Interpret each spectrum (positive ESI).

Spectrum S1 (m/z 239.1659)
Big peaks (33-100%): m/z 89.0599	95.0857 [C7H11+ (loss of C7H12O3)]	179.1434 [C12H19O+ (loss of C2H4O2)]	193.1015	207.1383 [C13H19O2+ (loss of CH4O)]	221.1541 [C14H21O2+ (loss of H2O)]	239.1639 [C14H23O3+ (precursor)]
Mid-size peaks (8-33%): m/z 81.0701 [C6H9+ (loss of C8H14O3)]	91.0545 [C7H7+ (loss of C7H16O3)]	93.0701 [C7H9+ (loss of C7H14O3)]	105.0701 [C8H9+ (loss of C6H14O3)]	109.1013 [C8H13+ (loss of C6H10O3)]	119.0857 [C9H11+ (loss of C5H12O3)]	123.0804 [C8H11O+ (loss of C6H12O2)]	133.1013 [C10H13+ (loss of C4H10O3)]	134.0965	147.1171 [C11H15+ (loss of C3H8O3)]	161.1331 [C12H17+ (loss of C2H6O3)]
Interpretation: The ion is C14H23O3+. (p = 0.90). It comes off at 287 s.

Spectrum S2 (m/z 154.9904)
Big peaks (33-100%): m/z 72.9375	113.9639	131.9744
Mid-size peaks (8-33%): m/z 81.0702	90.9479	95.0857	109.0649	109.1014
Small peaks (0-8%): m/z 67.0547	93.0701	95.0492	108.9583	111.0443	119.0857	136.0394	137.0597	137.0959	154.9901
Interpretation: Reads as inorganic or metal-containing ion. (p = 0.80). It comes off at 287 s.

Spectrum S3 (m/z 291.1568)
Big peaks (33-100%): m/z 291.1566 [C15H24NaO4+ (precursor)]
Mid-size peaks (8-33%): m/z 163.0395	273.1466 [C15H22NaO3+ (loss of H2O)]
Small peaks (0-8%): m/z 69.0704 [C5H9+]	79.0544 [C6H7+]	81.0701 [C6H9+]	93.0700 [C7H9+ (loss of C8H15NaO4)]	95.0856 [C7H11+ (loss of C8H13NaO4)]	105.0700 [C8H9+ (loss of C7H15NaO4)]	107.0856 [C8H11+ (loss of C7H13NaO4)]	109.1014 [C8H13+ (loss of C7H11NaO4)]	119.0857 [C9H11+ (loss of C6H13NaO4)]	121.1014 [C9H13+ (loss of C6H11NaO4)]	131.0859 [C10H11+ (loss of C5H13NaO4)]	133.1012 [C10H13+ (loss of C5H11NaO4)]	135.1172 [C10H15+ (loss of C5H9NaO4)]	149.1325 [C11H17+ (loss of C4H7NaO4)]	217.1954
Interpretation: Tentative composition C15H24NaO4+. (p = 0.80). It comes off at 288 s.

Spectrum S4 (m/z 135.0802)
Big peaks (33-100%): m/z 107.0857 [C8H11+ (loss of CO)]
Mid-size peaks (8-33%): m/z 79.0545 [C6H7+ (loss of C3H4O)]	91.0544 [C7H7+ (loss of C2H4O)]	105.0701 [C8H9+ (loss of CH2O)]	106.0653	109.0650 [C7H9O+ (loss of C2H2)]	135.0804 [C9H11O+ (precursor)]
Small peaks (0-8%): m/z 71.0296	93.0701	95.0493	105.0337 [C7H5O+ (loss of C2H6)]	108.0889	119.0605	125.0597
Interpretation: C9H11O+; most likely C9H10O as [M+H]+. No structure assigned. Likely class: Benzene and substituted derivatives. (p = 0.86). It comes off at 290 s.
Chance of each structure for C9H10O [M+H]+: 15% 3,4-Dimethylbenzaldehyde, Cc1ccc(C=O)cc1C; 7% 2,4-Dimethylbenzaldehyde, Cc1ccc(C=O)c(C)c1; 4% 3,5-Dimethylbenzaldehyde, Cc1cc(C)cc(C=O)c1; 74% not listed

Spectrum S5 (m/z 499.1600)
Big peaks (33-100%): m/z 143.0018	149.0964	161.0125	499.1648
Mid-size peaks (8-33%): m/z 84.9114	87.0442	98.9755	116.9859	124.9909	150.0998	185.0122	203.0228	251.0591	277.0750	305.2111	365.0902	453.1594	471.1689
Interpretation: Low-mass fragments fit 149.0964 C10H13O+, 87.0442 C4H7O2+. No confident formula. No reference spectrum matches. It comes off at 291 s.

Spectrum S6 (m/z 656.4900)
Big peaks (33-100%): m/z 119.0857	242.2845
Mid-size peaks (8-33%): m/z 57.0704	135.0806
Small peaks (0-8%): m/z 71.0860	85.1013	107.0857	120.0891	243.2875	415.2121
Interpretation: Tentative formulas, best first: C40H66NO6+ (90% of fragment height). Under C40H66NO6+: peaks explained: 242.2845 C16H36N+, 135.0806 C9H11O+, 119.0857 C9H11+, 85.1013 C6H13+, 71.0860 C5H11+, 57.0704 C4H9+. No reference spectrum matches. It comes off at 292 s.

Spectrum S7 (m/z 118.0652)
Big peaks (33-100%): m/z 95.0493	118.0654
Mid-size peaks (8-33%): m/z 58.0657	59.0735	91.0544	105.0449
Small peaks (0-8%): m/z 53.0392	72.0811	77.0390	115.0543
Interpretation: The ion is C8H8N+. It comes off at 293 s.

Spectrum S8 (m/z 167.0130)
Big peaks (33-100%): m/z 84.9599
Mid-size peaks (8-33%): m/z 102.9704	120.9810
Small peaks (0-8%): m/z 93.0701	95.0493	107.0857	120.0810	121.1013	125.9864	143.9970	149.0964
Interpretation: Reads as inorganic or metal-containing ion. (p = 0.80). It comes off at 293 s.

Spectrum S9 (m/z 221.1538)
Big peaks (33-100%): m/z 105.0337 [C7H5O+ (loss of C7H16O)]
Mid-size peaks (8-33%): m/z 105.0700 [C8H9+ (loss of C6H12O2)]	119.0857 [C9H11+ (loss of C5H10O2)]	175.1484 [C13H19+ (loss of CH2O2)]	193.1589 [C13H21O+ (loss of CO)]	221.1539 [C14H21O2+ (precursor)]
Small peaks (0-8%): m/z 91.0543 [C7H7+ (loss of C7H14O2)]	93.0700 [C7H9+ (loss of C7H12O2)]	95.0857 [C7H11+ (loss of C7H10O2)]	106.0371	133.1013 [C10H13+ (loss of C4H8O2)]	147.0803	147.1173	151.0758 [C9H11O2+ (loss of C5H10)]	161.1327 [C12H17+ (loss of C2H4O2)]	180.0657	181.0718	203.1432 [C14H19O+ (loss of H2O)]
Interpretation: C14H21O2+; most likely C14H20O2 as [M+H]+. No structure assigned. (p = 0.77). It comes off at 296 s.

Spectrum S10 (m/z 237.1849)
Big peaks (33-100%): m/z 67.0546 [C5H7+ (loss of C10H18O2)]	81.0701 [C6H9+ (loss of C9H16O2)]	89.0599	91.0543 [C7H7+ (loss of C8H18O2)]	93.0700 [C7H9+ (loss of C8H16O2)]	95.0857 [C7H11+ (loss of C8H14O2)]	107.0857 [C8H11+ (loss of C7H14O2)]	109.1014 [C8H13+ (loss of C7H12O2)]	121.1013 [C9H13+ (loss of C6H12O2)]	131.0855	150.0076	163.1482 [C12H19+ (loss of C3H6O2)]	168.0183	173.0238	187.1485 [C14H19+ (loss of CH6O2)]	205.1591 [C14H21O+ (loss of CH4O)]	237.1847 [C15H25O2+ (precursor)]
Mid-size peaks (8-33%): m/z 135.0805 [C9H11O+ (loss of C6H14O)]
Interpretation: C15H25O2+; most likely C15H24O2 as [M+H]+. No structure assigned. (p = 0.80). It comes off at 297 s.

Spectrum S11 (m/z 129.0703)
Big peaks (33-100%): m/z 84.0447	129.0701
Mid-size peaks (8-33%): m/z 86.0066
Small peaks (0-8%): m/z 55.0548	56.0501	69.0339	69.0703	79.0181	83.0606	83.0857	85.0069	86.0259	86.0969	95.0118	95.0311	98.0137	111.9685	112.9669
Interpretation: Tentative composition C10H9+. It comes off at 298 s.

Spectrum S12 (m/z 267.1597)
Big peaks (33-100%): m/z 91.0544 [C7H7+ (loss of C8H16O4)]	130.0501	131.0536	235.1333 [C14H19O3+ (loss of CH4O)]
Mid-size peaks (8-33%): m/z 71.0859 [C5H11+ (loss of C10H12O4)]	81.0701 [C6H9+ (loss of C9H14O4)]	84.0447	95.0860 [C7H11+ (loss of C8H12O4)]	99.0805 [C6H11O+ (loss of C9H12O3)]	119.0859 [C9H11+ (loss of C6H12O4)]	133.1015 [C10H13+ (loss of C5H10O4)]	134.0962	137.0600 [C8H9O2+ (loss of C7H14O2)]	148.0606	207.1380 [C13H19O2+ (loss of C2H4O2)]	225.0987	235.1032	235.1680
Interpretation: C15H23O4+; most likely C15H22O4 as [M+H]+. No structure assigned. (p = 0.82). It comes off at 301 s.

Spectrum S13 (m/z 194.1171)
Big peaks (33-100%): m/z 135.0442 [C8H7O2+ (loss of C3H9N)]	194.1178 [C11H16NO2+ (precursor)]
Mid-size peaks (8-33%): m/z 58.0657 [C3H8N+ (loss of C8H8O2)]	76.0397 [C2H6NO2+ (loss of C9H10)]	91.0544 [C7H7+ (loss of C4H9NO2)]	93.0700 [C7H9+ (loss of C4H7NO2)]	95.0493 [C6H7O+ (loss of C5H9NO)]	105.0336 [C7H5O+ (loss of C4H11NO)]	119.0494 [C8H7O+ (loss of C3H9NO)]	133.1012 [C10H13+ (loss of CH3NO2)]	135.1165 [C10H15+ (loss of CHNO2)]	153.0549	167.0706	177.0548
Small peaks (0-8%): m/z 105.0701 [C8H9+ (loss of C3H7NO2)]	111.9684	133.0647 [C9H9O+ (loss of C2H7NO)]	149.0599 [C9H9O2+ (loss of C2H7N)]
Interpretation: Tentative composition C11H16NO2+. (p = 0.57). It comes off at 302 s.

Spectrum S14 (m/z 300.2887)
Big peaks (33-100%): m/z 57.0704 [C4H9+]	69.0703 [C5H9+]	71.0860 [C5H11+]	81.0701 [C6H9+]	95.0856 [C7H11+]	210.0434	254.0335	282.2791 [C18H36NO+ (loss of H2O)]
Mid-size peaks (8-33%): m/z 67.0547 [C5H7+]	93.0700 [C7H9+]	97.1014 [C7H13+]	107.0857 [C8H11+ (loss of C10H27NO2)]	109.1013 [C8H13+ (loss of C10H25NO2)]	119.0855 [C9H11+ (loss of C9H27NO2)]	121.1015 [C9H13+ (loss of C9H25NO2)]	133.1012 [C10H13+ (loss of C8H25NO2)]	233.1540	236.0231
Interpretation: Tentative composition C18H38NO2+. (p = 0.84). It comes off at 302 s.

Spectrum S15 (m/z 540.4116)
Big peaks (33-100%): m/z 57.0341 [C3H5O+]	59.0498 [C3H7O+]	157.1227 [C9H17O2+]
Mid-size peaks (8-33%): m/z 87.0443 [C4H7O2+]	99.0807 [C6H11O+]	115.0754 [C6H11O2+]	242.2841 [C16H36N+]
Small peaks (0-8%): m/z 81.0703 [C6H9+]	95.0856	97.0653	101.0961 [C6H13O+]	117.0912 [C6H13O2+]	129.0639	175.1320	215.1653	243.7936	376.3825	386.8173
Interpretation: C27H58NO9+; most likely C27H54O9 as [M+NH4]+. No structure assigned. (p = 0.87). It comes off at 303 s.
Chance of each structure for C27H54O9 [M+NH4]+: 19% C=CCOCC(C)OCC(C)OCC(C)OCC(C)OCC(C)OCC(C)OCC(C)OCC(C)O (in silico); 3% C=CCOC(C)COC(C)COC(C)COC(C)COC(C)COC(C)COC(C)COC(C)CO (in silico); 78% not listed

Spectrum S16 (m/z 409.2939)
Big peaks (33-100%): m/z 57.0705 [C4H9+]	81.0702 [C6H9+]	109.0651 [C7H9O+]	137.0601 [C8H9O2+]	308.1968	374.2442	392.2548
Mid-size peaks (8-33%): m/z 67.0547 [C5H7+]	85.0651 [C5H9O+]	93.0702 [C7H9+]	95.0854 [C7H11+]	107.0857 [C8H11+]	109.1014 [C8H13+]	127.0757 [C7H11O2+]	133.1010 [C10H13+]	207.1124	224.1396	393.2580
Interpretation: Tentative composition C24H41O5+. A better scan would help confirm this. (p = 0.88). It comes off at 303 s.

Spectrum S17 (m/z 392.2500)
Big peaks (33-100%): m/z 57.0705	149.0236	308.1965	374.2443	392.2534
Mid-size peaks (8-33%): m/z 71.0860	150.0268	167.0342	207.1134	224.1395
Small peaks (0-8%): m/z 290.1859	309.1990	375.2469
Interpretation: Low-mass fragments fit 71.0860 C5H11+, 57.0705 C4H9+. No confident formula. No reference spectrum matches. It comes off at 303 s.

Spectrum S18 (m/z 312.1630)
Big peaks (33-100%): m/z 161.1330 [C12H17+ (loss of C4H9NO3S)]	203.1436 [C14H19O+ (loss of C2H7NO2S)]	252.1960 [C15H26NO2+ (loss of COS)]	265.0322
Mid-size peaks (8-33%): m/z 79.0544 [C6H7+]	81.0702 [C6H9+]	91.0544 [C7H7+]	93.0700 [C7H9+]	95.0858 [C7H11+]	105.0700 [C8H9+]	107.0854 [C8H11+]	109.1010 [C8H13+]	119.0859 [C9H11+ (loss of C7H15NO3S)]	133.1021 [C10H13+ (loss of C6H13NO3S)]	175.1484 [C13H19+ (loss of C3H7NO3S)]	220.1709 [C14H22NO+ (loss of C2H4O2S)]	235.1695 [C15H23O2+ (loss of CH3NOS)]	245.1535 [C16H21O2+ (loss of H5NOS)]
Interpretation: Tentative composition C16H26NO3S+. (p = 0.57). It comes off at 303 s.

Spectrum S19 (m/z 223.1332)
Big peaks (33-100%): m/z 223.1333 [C13H19O3+ (precursor)]
Mid-size peaks (8-33%): m/z 135.0442 [C8H7O2+ (loss of C5H12O)]	153.0549 [C8H9O3+ (loss of C5H10)]	157.0701	167.0705 [C9H11O3+ (loss of C4H8)]
Small peaks (0-8%): m/z 56.9654	57.0705 [C4H9+ (loss of C9H10O3)]	107.0856 [C8H11+ (loss of C5H8O3)]	113.9639	121.0286 [C7H5O2+ (loss of C6H14O)]	123.0443 [C7H7O2+ (loss of C6H12O)]	141.9588	155.9749	159.9694	163.1119 [C11H15O+ (loss of C2H4O2)]	166.0751	191.1069 [C12H15O2+ (loss of CH4O)]	193.1222 [C12H17O2+ (loss of CH2O)]
Interpretation: Tentative composition C13H19O3+. (p = 0.52). It comes off at 304 s.

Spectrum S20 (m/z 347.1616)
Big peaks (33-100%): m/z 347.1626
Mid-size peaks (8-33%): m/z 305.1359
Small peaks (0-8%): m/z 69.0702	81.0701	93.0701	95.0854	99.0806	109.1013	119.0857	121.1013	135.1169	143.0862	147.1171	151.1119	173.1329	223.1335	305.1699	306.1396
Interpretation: Low-mass fragments fit 173.1329 C13H17+, 147.1171 C11H15+, 143.0862 C11H11+, 135.1169 C10H15+, 121.1013 C9H13+, 119.0857 C9H11+, 109.1013 C8H13+, 95.0854 C7H11+, 93.0701 C7H9+, 81.0701 C6H9+, 69.0702 C5H9+. No confident formula. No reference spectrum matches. It comes off at 304 s.

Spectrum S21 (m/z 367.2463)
Big peaks (33-100%): m/z 367.2460 [C21H35O5+ (precursor)]
Small peaks (0-8%): m/z 57.0704 [C4H9+]	59.0498 [C3H7O+]	71.0860 [C5H11+]	93.0701 [C7H9+]	95.0857 [C7H11+]	99.0804 [C6H11O+]	101.0599 [C5H9O2+]	105.0702 [C8H9+]	107.0854 [C8H11+]	109.1013 [C8H13+]	119.0856 [C9H11+]	121.1014 [C9H13+]	131.0857 [C10H11+]	133.1013 [C10H13+]	299.1999 [C20H27O2+ (loss of CH8O3)]	317.2097	327.1183
Interpretation: Tentative composition C21H35O5+. A better scan would help confirm this. (p = 0.73). It comes off at 305 s.

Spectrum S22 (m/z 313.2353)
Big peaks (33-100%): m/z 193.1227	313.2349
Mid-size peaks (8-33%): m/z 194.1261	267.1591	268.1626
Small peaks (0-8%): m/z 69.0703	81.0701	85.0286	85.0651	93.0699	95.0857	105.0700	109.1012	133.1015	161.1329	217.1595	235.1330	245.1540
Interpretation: Tentative composition C16H34NaO4+. Another ion of the same compound would help confirm this. It comes off at 306 s.

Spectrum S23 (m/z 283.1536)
Big peaks (33-100%): m/z 223.1334 [C13H19O3+ (loss of C2H4O2)]	242.2846
Mid-size peaks (8-33%): m/z 57.0705 [C4H9+]	71.0860 [C5H11+]	85.1014 [C6H13+ (loss of C9H10O5)]
Small peaks (0-8%): m/z 69.0703	81.0701	83.0859	95.0856	167.0706	224.1368	240.2684	265.1435	283.1527 [C15H23O5+ (precursor)]
Interpretation: Tentative composition C15H23O5+. The call may need more than this one scan. (p = 0.56). It comes off at 306 s.

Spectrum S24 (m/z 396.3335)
Big peaks (33-100%): m/z 71.0860 [C5H11+]	85.1014 [C6H13+]	89.0599 [C4H9O2+]	133.0861 [C6H13O3+]	379.3076 [C20H43O6+ (loss of NH3)]
Mid-size peaks (8-33%): m/z 57.0705 [C4H9+]	83.0858 [C6H11+]	99.0442 [C5H7O2+]	177.1128 [C8H17O4+]	239.1490 [C10H23O6+ (loss of C10H23N)]
Small peaks (0-8%): m/z 95.0856 [C7H11+]	99.1169	107.0705	141.1640 [C10H21+]	151.0967 [C6H15O4+]	195.1227 [C8H19O5+]	229.2156	380.3104
Interpretation: [M+NH4]+ of C20H42O6; a weak lead is 2-[2-[2-[2-(2-decoxyethoxy)ethoxy]ethoxy]ethoxy]ethanol, CCCCCCCCCCOCCOCCOCCOCCOCCO or something close to it. Likely class: Organooxygen compounds. (p = 0.52). It comes off at 306 s.
Chance of each structure for C20H42O6 [M+NH4]+: 52% 2-[2-[2-[2-(2-decoxyethoxy)ethoxy]ethoxy]ethoxy]ethanol, CCCCCCCCCCOCCOCCOCCOCCOCCO; 6% CCCCC(C)CCCCOCCOCCOCCOCCOCCO; 5% CCCCCCC(C)CCOCCOCCOCCOCCOCCO; 4% CC(C)CCCCCCCOCCOCCOCCOCCOCCO; 4% CCCCCC(C)CCCOCCOCCOCCOCCOCCO; 29% not listed

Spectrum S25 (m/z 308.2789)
Big peaks (33-100%): m/z 57.0705 [C4H9+]	71.0860 [C5H11+]	85.1014 [C6H13+]	89.0599	133.0862	151.0968 [C6H15O4+ (loss of C10H23N)]
Mid-size peaks (8-33%): m/z 81.0701 [C6H9+]	91.0544 [C7H7+]	95.0858 [C7H11+]	105.0337	107.0705 [C4H11O3+]	117.0700	129.0701	131.0857	291.2536 [C16H35O4+ (loss of NH3)]
Small peaks (0-8%): m/z 59.0497 [C3H7O+]	83.0857 [C6H11+]	105.0701 [C8H9+]
Interpretation: [M+NH4]+ of C16H34O4; a weak lead is 2-[2-(2-decoxyethoxy)ethoxy]ethanol, CCCCCCCCCCOCCOCCOCCO or something close to it. Likely class: Organooxygen compounds. (p = 0.51). It comes off at 307 s.
Chance of each structure for C16H34O4 [M+NH4]+: 32% 2-[2-(2-decoxyethoxy)ethoxy]ethanol, CCCCCCCCCCOCCOCCOCCO; 6% 2-[2-[2-(7-methylnonoxy)ethoxy]ethoxy]ethanol, CCC(C)CCCCCCOCCOCCOCCO; 5% 2-[2-[2-(8-methylnonoxy)ethoxy]ethoxy]ethanol, CC(C)CCCCCCCOCCOCCOCCO; 4% 2-[2-[2-(3-methylnonoxy)ethoxy]ethoxy]ethanol, CCCCCCC(C)CCOCCOCCOCCO; 3% 2-[2-[2-(2-methylnonoxy)ethoxy]ethoxy]ethanol, CCCCCCCC(C)COCCOCCOCCO; 50% not listed

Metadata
Organism or sample type: Homo sapiens
Instrument: Q Exactive
Method: C18 positive ESI, Q Exactive
Clinical group: healthy
Material: urine
Extract: methanol
Project: Amerindians UrbanizationGradient
Keywords: feces, urine, skin, urban
Accession: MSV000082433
